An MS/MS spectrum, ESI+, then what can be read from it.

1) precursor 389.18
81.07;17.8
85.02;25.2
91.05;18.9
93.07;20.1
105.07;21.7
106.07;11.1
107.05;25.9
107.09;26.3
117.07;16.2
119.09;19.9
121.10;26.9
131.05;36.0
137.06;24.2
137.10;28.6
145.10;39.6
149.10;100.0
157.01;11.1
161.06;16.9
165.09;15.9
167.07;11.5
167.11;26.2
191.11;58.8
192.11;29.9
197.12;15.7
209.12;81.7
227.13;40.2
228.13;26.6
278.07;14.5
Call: [M+H]+ of C18H28O9; a weak lead is 12:4+3O fatty acyl hexoside, O=C(O)CC1CCC(=O)C1CC=CCCOC1OC(CO)C(O)C(O)C1O or something close to it. Observed at 125 s.
Ranked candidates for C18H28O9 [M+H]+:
12:4+3O fatty acyl hexoside, O=C(O)CC1CCC(=O)C1CC=CCCOC1OC(CO)C(O)C(O)C1O (32%)
O=C(O)CC1CCC(=O)C1CC=CCCOC1C(CO)OC(O)C(O)C1O (10%)
CC=CC(CC1C(=O)CCC1CC(=O)O)OC1OC(CO)C(O)C(O)C1O (6%)
beta-Glucopyranosyl-11-hydroxyjasmonic acid, CC(C=CCC1C(=O)CCC1CC(=O)O)OC1OC(CO)C(O)C(O)C1O (4%)
not listed (48%)

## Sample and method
Mass spectrometer: Maxis II HD Bruker q-TOF
Run type: standard
Title: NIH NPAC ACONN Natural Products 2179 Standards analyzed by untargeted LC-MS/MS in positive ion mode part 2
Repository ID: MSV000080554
